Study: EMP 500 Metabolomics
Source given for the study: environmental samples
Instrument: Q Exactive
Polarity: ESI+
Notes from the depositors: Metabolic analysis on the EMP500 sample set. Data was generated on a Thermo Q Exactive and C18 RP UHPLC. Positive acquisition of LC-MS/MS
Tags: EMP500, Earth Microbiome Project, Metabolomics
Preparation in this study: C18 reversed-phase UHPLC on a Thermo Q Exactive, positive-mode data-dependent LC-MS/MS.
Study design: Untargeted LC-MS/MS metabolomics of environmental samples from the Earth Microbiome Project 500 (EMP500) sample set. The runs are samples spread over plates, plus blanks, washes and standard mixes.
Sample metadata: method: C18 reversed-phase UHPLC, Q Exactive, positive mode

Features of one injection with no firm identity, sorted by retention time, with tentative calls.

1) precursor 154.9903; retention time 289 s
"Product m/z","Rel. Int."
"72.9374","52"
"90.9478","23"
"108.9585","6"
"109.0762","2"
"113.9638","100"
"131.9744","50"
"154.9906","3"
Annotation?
Likely inorganic or metal-containing ion. (p = 0.80)

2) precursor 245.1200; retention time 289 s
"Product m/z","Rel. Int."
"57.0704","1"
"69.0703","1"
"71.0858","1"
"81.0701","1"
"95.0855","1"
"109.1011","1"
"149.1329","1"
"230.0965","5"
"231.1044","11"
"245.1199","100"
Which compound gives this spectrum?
Ranked ion formulas (unconfirmed): C12H21O3S+, score 0.46. Small ions: 149.1329 C11H17+, 109.1011 C8H13+, 81.0701 C6H9+, 69.0703 C5H9+, 57.0704 C4H9+.

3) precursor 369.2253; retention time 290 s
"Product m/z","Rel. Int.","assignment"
"59.0609","29",""
"81.0701","5","C6H9+"
"95.0857","6","C7H11+"
"105.0699","4","C8H9+"
"109.1014","5","C8H13+"
"119.0857","4","C9H11+"
"121.1012","4","C9H13+"
"131.0856","3","C10H11+"
"133.1015","4","C10H13+"
"135.1170","3","C10H15+"
"155.0857","4","C12H11+"
"169.1014","5","C13H13+"
"183.1171","5","C14H15+"
"195.1169","4","C15H15+"
"209.1331","5",""
"223.1485","3",""
"227.1282","3","C12H19O4+"
"319.2417","6",""
"323.2411","9",""
"324.2428","5",""
"352.1284","4",""
"369.2263","100","precursor"
Which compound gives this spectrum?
Best ion formula, uncertain: C18H34NaO6+. This spectrum alone may not be enough to confirm it. (p = 0.57).
Ranked candidates for C18H34O6 [M+Na]+: Phloionic acid, O=C(O)CCCCCCCC(O)C(O)CCCCCCCC(=O)O: 15% | other: 85%

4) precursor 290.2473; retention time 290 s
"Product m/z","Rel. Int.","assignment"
"57.0704","1","C4H9+"
"80.9483","1",""
"81.0702","1","C6H9+"
"95.0856","1","C7H11+"
"105.0699","1","C8H9+"
"109.1015","1","C8H13+"
"119.0858","1","C9H11+"
"121.1013","1","C9H13+"
"135.1163","1","C10H15+"
"175.1476","1","C13H19+"
"245.2256","1","C18H29+ (CH3NO lost)"
"272.1434","1",""
"274.1737","3",""
"290.2475","100","precursor"
Best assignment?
Best ion formula, uncertain: C19H32NO+. (p = 0.66)

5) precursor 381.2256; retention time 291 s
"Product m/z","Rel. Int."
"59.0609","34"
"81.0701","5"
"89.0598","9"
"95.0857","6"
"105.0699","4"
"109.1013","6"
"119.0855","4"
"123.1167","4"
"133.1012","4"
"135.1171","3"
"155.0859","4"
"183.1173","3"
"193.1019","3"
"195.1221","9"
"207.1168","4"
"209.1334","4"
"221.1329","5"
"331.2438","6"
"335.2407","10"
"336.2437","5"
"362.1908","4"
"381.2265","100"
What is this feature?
Small ions: 155.0859 C12H11+, 135.1171 C10H15+, 133.1012 C10H13+, 123.1167 C9H15+, 119.0855 C9H11+, 109.1013 C8H13+, 105.0699 C8H9+, 95.0857 C7H11+, 89.0598 C4H9O2+, 81.0701 C6H9+, 59.0609 C2H7N2+.

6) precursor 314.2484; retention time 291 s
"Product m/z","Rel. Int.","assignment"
"55.0548","2","C4H7+"
"57.0704","2","C4H9+"
"69.0703","3","C5H9+"
"71.0858","2","C5H11+"
"80.9479","3",""
"81.0702","3","C6H9+"
"83.0857","3","C6H11+"
"95.0857","4","C7H11+"
"97.1013","3","C7H13+"
"109.1012","4","C8H13+"
"123.1170","2","C9H15+"
"135.1170","1","C10H15+"
"137.1329","1","C10H17+"
"149.1326","1","C11H17+"
"253.1036","1",""
"272.2943","2",""
"273.2246","8",""
"284.1437","1",""
"296.1614","3",""
"297.1624","4",""
"298.1761","1",""
"314.2472","100","precursor"
What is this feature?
Best ion formula, uncertain: C21H32NO+. A better scan would help confirm this. (p = 0.74)

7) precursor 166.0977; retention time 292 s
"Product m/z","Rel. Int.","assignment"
"59.0609","2",""
"83.0606","10","C4H7N2+ (C4H5NO lost)"
"84.0446","6","C4H6NO+ (C4H6N2 lost)"
"84.9599","34",""
"102.9704","7",""
"107.0606","6","C6H7N2+ (C2H5NO lost)"
"120.9807","4",""
"124.0871","100","C6H10N3+ (C2H2O lost)"
"125.0711","12","C6H9N2O+ (C2H3N lost)"
"125.0822","11",""
"125.0907","3",""
"142.9670","4",""
"148.0870","14","C8H10N3+ (H2O lost)"
"149.0710","5","C8H9N2O+ (NH3 lost)"
"149.0823","2",""
"166.0976","45","precursor"
Annotation?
Likely formula C8H11N3O ([M+H]+, ion C8H12N3O+). (p = 0.87).
Ranked candidates for C8H11N3O [M+H]+: N-(2,4-diaminophenyl)acetamide, CC(=O)Nc1ccc(N)cc1N: 8% | CC(=O)Nc1cnc(C)nc1C (in silico): 5% | N-(2,5-dimethylpyrimidin-4-yl)acetamide, CC(=O)Nc1nc(C)ncc1C (in silico): 3% | other: 84%

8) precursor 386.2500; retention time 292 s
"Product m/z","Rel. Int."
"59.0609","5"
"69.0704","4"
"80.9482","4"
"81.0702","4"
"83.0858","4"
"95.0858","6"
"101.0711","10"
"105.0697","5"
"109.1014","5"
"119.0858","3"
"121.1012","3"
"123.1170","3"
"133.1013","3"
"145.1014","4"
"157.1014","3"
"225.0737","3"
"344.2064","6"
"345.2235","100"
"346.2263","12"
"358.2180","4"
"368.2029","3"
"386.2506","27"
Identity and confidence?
Small ions: 101.0711 C4H9N2O+, 95.0858 C7H11+, 59.0609 C2H7N2+.

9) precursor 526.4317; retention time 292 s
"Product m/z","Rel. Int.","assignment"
"57.0704","44","C4H9+"
"69.0703","5","C5H9+"
"71.0859","47","C5H11+"
"73.0651","4",""
"83.0856","3",""
"85.1014","29","C6H13+"
"87.0442","3",""
"89.0599","100",""
"97.1014","3",""
"99.1170","4","C7H15+"
"101.0712","3",""
"111.1169","4","C8H15+"
"117.0911","4",""
"133.0861","68",""
"177.1124","19",""
"221.1387","4",""
"239.1495","3",""
"283.1756","3",""
"315.2897","3",""
"327.2014","17","C14H31O8+"
"447.3473","5",""
"509.4060","11","C27H57O8+ (NH3 lost)"
Identity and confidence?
Tentatively CCCCCCCCCCCCCOCCOCCOCCOCCOCCOCCOCCO or a related isomer (C27H56O8, [M+NH4]+). Likely class: Organooxygen compounds. (p = 0.69).
Ranked candidates for C27H56O8 [M+NH4]+: CCCCCCCCCCCCCOCCOCCOCCOCCOCCOCCOCCO: 69% | CC(C)CCCCCCCCCCOCCOCCOCCOCCOCCOCCOCCO: 4% | other: 27%

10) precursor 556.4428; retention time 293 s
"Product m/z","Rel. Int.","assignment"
"57.0704","27","C4H9+"
"59.0610","3",""
"69.0704","3",""
"71.0859","23","C5H11+"
"73.0652","6","C4H9O+"
"85.1013","17","C6H13+"
"87.0440","5","C4H7O2+"
"89.0599","100","C4H9O2+"
"97.1014","4","C7H13+"
"99.1169","3",""
"101.0711","5",""
"111.1172","3",""
"117.0916","4","C6H13O2+"
"133.0861","51","C6H13O3+"
"177.1124","16","C8H17O4+"
"257.2477","5","C16H33O2+"
"301.2740","4",""
"371.2281","3",""
"447.3461","4",""
"539.4163","4",""
"556.4482","3","precursor"
Which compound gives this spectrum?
[M+NH4]+ of C28H58O9; probably Octaethylene glycol monododecyl ether, CCCCCCCCCCCCOCCOCCOCCOCCOCCOCCOCCOCCO or a near isomer. Likely class: Organooxygen compounds. (p = 0.74).
Ranked candidates for C28H58O9 [M+NH4]+: Octaethylene glycol monododecyl ether, CCCCCCCCCCCCOCCOCCOCCOCCOCCOCCOCCOCCO: 74% | other: 26%

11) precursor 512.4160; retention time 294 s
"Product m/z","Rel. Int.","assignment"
"57.0704","25","C4H9+"
"59.0609","3",""
"69.0702","3",""
"71.0859","25","C5H11+"
"73.0651","6","C4H9O+"
"85.1013","17","C6H13+"
"87.0442","3",""
"89.0598","100","C4H9O2+"
"90.0630","3",""
"97.1014","5","C7H13+"
"99.1171","3",""
"101.0711","7",""
"111.1173","3",""
"117.0910","5","C6H13O2+"
"133.0861","51","C6H13O3+"
"177.1124","16","C8H17O4+"
"221.1390","3",""
"257.2478","5","C16H33O2+"
"301.2741","3",""
"327.2020","7","C14H31O8+"
"447.3484","4",""
"495.3908","6","C26H55O8+ (NH3 lost)"
Best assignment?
Tentatively Dodecylheptaglycol, CCCCCCCCCCCCOCCOCCOCCOCCOCCOCCOCCO or a related isomer (C26H54O8, [M+NH4]+). Likely class: Organooxygen compounds. (p = 0.54).
Ranked candidates for C26H54O8 [M+NH4]+: Dodecylheptaglycol, CCCCCCCCCCCCOCCOCCOCCOCCOCCOCCOCCO: 54% | other: 46%

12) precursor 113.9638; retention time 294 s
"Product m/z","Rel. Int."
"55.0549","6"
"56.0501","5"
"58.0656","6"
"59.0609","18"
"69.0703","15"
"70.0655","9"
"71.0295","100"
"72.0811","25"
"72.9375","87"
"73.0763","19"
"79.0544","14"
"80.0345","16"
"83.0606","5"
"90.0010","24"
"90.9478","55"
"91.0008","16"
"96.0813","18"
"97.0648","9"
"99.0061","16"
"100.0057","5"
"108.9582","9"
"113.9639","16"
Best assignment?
No confident match or formula.

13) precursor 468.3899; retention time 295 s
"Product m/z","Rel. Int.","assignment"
"57.0704","27","C4H9+"
"59.0609","6",""
"69.0704","3",""
"71.0859","23","C5H11+"
"73.0651","5","C4H9O+"
"83.0858","3",""
"85.1014","17","C6H13+"
"89.0599","100",""
"95.0858","3",""
"97.1013","4",""
"101.0711","17",""
"107.0706","3",""
"109.1014","2",""
"111.1170","3",""
"133.0862","45",""
"169.1958","2",""
"177.1125","14",""
"239.1501","2",""
"257.2480","6","C16H33O2+"
"283.1758","11","C12H27O7+"
"447.3479","3",""
"451.3633","12","C24H51O7+ (NH3 lost)"
What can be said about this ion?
Tentatively Hexaethylene glycol monododecyl ether, CCCCCCCCCCCCOCCOCCOCCOCCOCCOCCO or a related isomer (C24H50O7, [M+NH4]+). Likely class: Organooxygen compounds. (p = 0.56).
Ranked candidates for C24H50O7 [M+NH4]+: Hexaethylene glycol monododecyl ether, CCCCCCCCCCCCOCCOCCOCCOCCOCCOCCO: 56% | other: 44%

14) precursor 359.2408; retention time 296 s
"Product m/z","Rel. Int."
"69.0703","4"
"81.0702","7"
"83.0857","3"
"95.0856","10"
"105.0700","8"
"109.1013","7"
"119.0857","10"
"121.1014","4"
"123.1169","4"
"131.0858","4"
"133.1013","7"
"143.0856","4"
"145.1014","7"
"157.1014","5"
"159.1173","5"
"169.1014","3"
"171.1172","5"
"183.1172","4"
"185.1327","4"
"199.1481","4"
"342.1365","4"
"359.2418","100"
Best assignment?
Ranked ion formulas (unconfirmed): C23H35OS+, score 0.11; C17H36NaO6+, score 0.11. Small ions: 171.1172 C13H15+, 169.1014 C13H13+, 159.1173 C12H15+, 157.1014 C12H13+, 145.1014 C11H13+, 143.0856 C11H11+, 133.1013 C10H13+, 131.0858 C10H11+, 123.1169 C9H15+, 121.1014 C9H13+, 119.0857 C9H11+, 109.1013 C8H13+, 105.0700 C8H9+, 95.0856 C7H11+, 83.0857 C6H11+, 81.0702 C6H9+, 69.0703 C5H9+.

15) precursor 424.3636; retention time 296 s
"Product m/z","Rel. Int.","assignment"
"57.0704","28","C4H9+"
"59.0609","18",""
"60.0449","4",""
"69.0703","6","C5H9+"
"71.0859","26","C5H11+"
"73.0651","4","C4H9O+"
"83.0858","4","C6H11+"
"85.1013","19","C6H13+"
"89.0599","100",""
"95.0857","4","C7H11+"
"97.1013","5","C7H13+"
"101.0711","60",""
"102.0745","5",""
"133.0861","55",""
"151.0969","4","C6H15O4+"
"177.1125","12",""
"239.1492","22","C10H23O6+"
"257.2488","5",""
"379.2111","5",""
"383.2401","5",""
"407.3368","20","C22H47O6+ (NH3 lost)"
"408.1534","4",""
Identity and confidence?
[M+NH4]+ of C22H46O6; probably Laureth-5, CCCCCCCCCCCCOCCOCCOCCOCCOCCO or a near isomer. Likely class: Organooxygen compounds. (p = 0.73).
Ranked candidates for C22H46O6 [M+NH4]+: Laureth-5, CCCCCCCCCCCCOCCOCCOCCOCCOCCO: 73% | other: 27%

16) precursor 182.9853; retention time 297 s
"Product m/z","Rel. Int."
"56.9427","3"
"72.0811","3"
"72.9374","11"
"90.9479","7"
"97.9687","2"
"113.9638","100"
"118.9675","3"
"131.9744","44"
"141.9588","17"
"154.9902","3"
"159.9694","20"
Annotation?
Likely inorganic or metal-containing ion. (p = 0.80)

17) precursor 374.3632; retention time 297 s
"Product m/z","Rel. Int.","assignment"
"56.0500","5","C3H6N+"
"57.0704","4","C4H9+"
"58.0656","4","C3H8N+"
"69.0702","2","C5H9+"
"71.0859","3","C5H11+"
"74.0603","8","C3H8NO+"
"81.0701","2","C6H9+"
"88.0758","13","C4H10NO+"
"95.0856","2","C7H11+"
"101.0711","2",""
"105.0699","2","C8H9+"
"109.1011","2","C8H13+"
"118.0864","5","C5H12NO2+"
"119.0854","2","C9H11+"
"122.0813","9","C4H12NO3+"
"326.3419","32","C21H44NO+ (CH4O2 lost)"
"327.3450","3",""
"333.2230","18",""
"334.2247","3",""
"356.3523","4","C22H46NO2+ (H2O lost)"
"357.1564","3",""
"374.3633","100","precursor"
Annotation?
Tentatively N,N-bis(2-hydroxyethyl)octadecan-1-amine oxide, CCCCCCCCCCCCCCCCCC[N+]([O-])(CCO)CCO or a related isomer (C22H47NO3, [M+H]+). Likely class: Organonitrogen compounds. (p = 0.56).
Ranked candidates for C22H47NO3 [M+H]+: N,N-bis(2-hydroxyethyl)octadecan-1-amine oxide, CCCCCCCCCCCCCCCCCC[N+]([O-])(CCO)CCO: 56% | other: 44%

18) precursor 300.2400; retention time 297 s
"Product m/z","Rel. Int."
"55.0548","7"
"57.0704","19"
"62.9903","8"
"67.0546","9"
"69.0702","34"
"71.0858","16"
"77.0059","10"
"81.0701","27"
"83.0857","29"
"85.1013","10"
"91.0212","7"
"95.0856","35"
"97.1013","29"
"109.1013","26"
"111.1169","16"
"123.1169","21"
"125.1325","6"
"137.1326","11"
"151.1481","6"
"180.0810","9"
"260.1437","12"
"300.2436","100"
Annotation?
Small ions: 151.1481 C11H19+, 137.1326 C10H17+, 125.1325 C9H17+, 123.1169 C9H15+, 111.1169 C8H15+, 109.1013 C8H13+, 97.1013 C7H13+, 95.0856 C7H11+, 85.1013 C6H13+, 83.0857 C6H11+, 81.0701 C6H9+, 71.0858 C5H11+, 69.0702 C5H9+, 67.0546 C5H7+, 57.0704 C4H9+, 55.0548 C4H7+.

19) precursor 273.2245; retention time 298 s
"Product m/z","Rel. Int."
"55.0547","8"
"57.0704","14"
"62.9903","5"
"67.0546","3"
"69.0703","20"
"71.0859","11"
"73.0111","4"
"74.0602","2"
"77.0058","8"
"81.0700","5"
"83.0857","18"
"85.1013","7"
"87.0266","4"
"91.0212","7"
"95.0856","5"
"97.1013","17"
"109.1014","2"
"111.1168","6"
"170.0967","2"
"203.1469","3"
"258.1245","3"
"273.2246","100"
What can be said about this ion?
Small ions: 111.1168 C8H15+, 97.1013 C7H13+, 85.1013 C6H13+, 83.0857 C6H11+, 71.0859 C5H11+, 69.0703 C5H9+, 67.0546 C5H7+, 57.0704 C4H9+, 55.0547 C4H7+.

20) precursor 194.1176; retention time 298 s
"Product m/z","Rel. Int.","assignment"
"58.0656","16","C3H8N+"
"89.0599","1",""
"107.0494","2","C7H7O+ (C4H9NO lost)"
"111.9686","1",""
"135.0442","51","C8H7O2+ (C3H9N lost)"
"136.0478","2",""
"194.1177","100","precursor"
Best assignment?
Likely formula C11H16NO2 ([M]+, ion C11H16NO2+). (p = 0.88).
Ranked candidates for C11H16NO2 [M]+: (4-carboxyphenyl)methyl-trimethylazanium, C[N+](C)(C)Cc1ccc(C(=O)O)cc1: 57% | (3-carboxyphenyl)methyl-trimethylazanium, C[N+](C)(C)Cc1cccc(C(=O)O)c1: 6% | other: 37%

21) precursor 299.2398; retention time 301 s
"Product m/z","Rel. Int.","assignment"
"55.0548","4","C4H7+"
"57.0704","6","C4H9+"
"62.0604","2",""
"62.9903","3","CH3OS+"
"67.0546","3","C5H7+"
"69.0702","12","C5H9+"
"71.0858","4","C5H11+"
"77.0058","5","C2H5OS+"
"81.0701","11","C6H9+"
"83.0857","13","C6H11+"
"85.1012","3","C6H13+"
"91.0213","3","C3H7OS+"
"95.0856","14","C7H11+"
"97.1013","13","C7H13+"
"109.1013","12","C8H13+"
"111.1170","7","C8H15+"
"123.1170","8","C9H15+"
"125.1327","3","C9H17+"
"137.1326","4","C10H17+"
"151.1483","2","C11H19+"
"165.1640","2","C12H21+"
"299.2407","100","precursor"
Annotation?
Likely formula C18H34OS ([M+H]+, ion C18H35OS+). (p = 0.88)

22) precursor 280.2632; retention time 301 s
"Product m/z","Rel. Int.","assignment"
"55.0548","26","C4H7+"
"57.0704","25","C4H9+"
"67.0546","46","C5H7+"
"69.0703","61","C5H9+"
"81.0701","98","C6H9+"
"83.0857","59","C6H11+"
"93.0701","20","C7H9+"
"95.0856","100","C7H11+"
"97.1013","41","C7H13+"
"107.0855","23","C8H11+"
"109.1013","66","C8H13+"
"114.0913","25","C6H12NO+"
"119.0857","26","C9H11+"
"121.1013","33","C9H13+"
"123.1168","41","C9H15+"
"133.1013","32","C10H13+"
"135.1171","21","C10H15+"
"147.1170","24","C11H15+"
"161.1325","26",""
"245.2264","75","C18H29+ (H2O + NH3 lost)"
"263.2369","82","C18H31O+ (NH3 lost)"
"280.2632","74","precursor"
Best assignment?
Tentatively the lipid FA 18:2 amide (C18H33NO, [M+H]+). (p = 0.66)
